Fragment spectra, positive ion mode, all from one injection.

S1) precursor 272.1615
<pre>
272.162 <100> C15H23NNaO2+ (precursor)
254.210 <1>
253.196 <2>
214.073 <1>
133.101 <1> C10H13+
127.094 <2>
126.091 <2> C7H12NO+
109.101 <2> C8H13+
95.085 <1> C7H11+
83.085 <1>
81.070 <2> C6H9+
71.068 <5>
70.065 <24> C4H8N+
57.070 <1> C4H9+
</pre>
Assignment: Likely formula C15H23NO2 ([M+Na]+, ion C15H23NNaO2+). Another ion of the same compound would help confirm this. tR 5.9 min.

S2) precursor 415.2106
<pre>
272.208 <5>
271.205 <51> C19H27O+
253.195 <32> C19H25+
159.116 <7> C12H15+
157.101 <11> C12H13+
147.116 <7> C11H15+
145.101 <4> C11H13+
133.101 <4> C10H13+
121.101 <8> C9H13+
120.089 <6>
119.085 <100> C9H11+
109.101 <6> C8H13+
107.085 <6> C8H11+
69.070 <8> C5H9+
</pre>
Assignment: Best ion formula, uncertain: C24H31O6+. tR 5.9 min.

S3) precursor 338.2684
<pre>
338.269 <23> C20H36NO3+ (precursor)
321.264 <11> C20H35NO2+•
320.258 <100> C20H34NO2+ (H2O lost)
240.966 <21>
240.195 <24> C14H26NO2+ (C6H10O lost)
238.180 <28> C14H24NO2+
226.951 <7>
222.185 <20> C14H24NO+
99.080 <21> C6H11O+
95.085 <8> C7H11+
81.070 <10> C6H9+
74.096 <10> C4H12N+
71.085 <22> C5H11+
62.060 <85> C2H8NO+
</pre>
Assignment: Probably NAE 18:3;O, C20H35NO3, as [M+H]+. tR 5.9 min.

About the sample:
Organism listed for the study: Alternaria
Mass spectrometer: Q Exactive
Study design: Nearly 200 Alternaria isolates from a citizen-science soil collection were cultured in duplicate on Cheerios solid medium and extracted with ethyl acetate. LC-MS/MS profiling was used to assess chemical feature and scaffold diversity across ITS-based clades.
Material: fungal culture extract
Time: 3 weeks
Method: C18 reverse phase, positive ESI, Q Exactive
Extract: ethyl acetate
Title: Chemical and Genetic Fungal Diversity
Tags: LCMS, ALTERNARIA
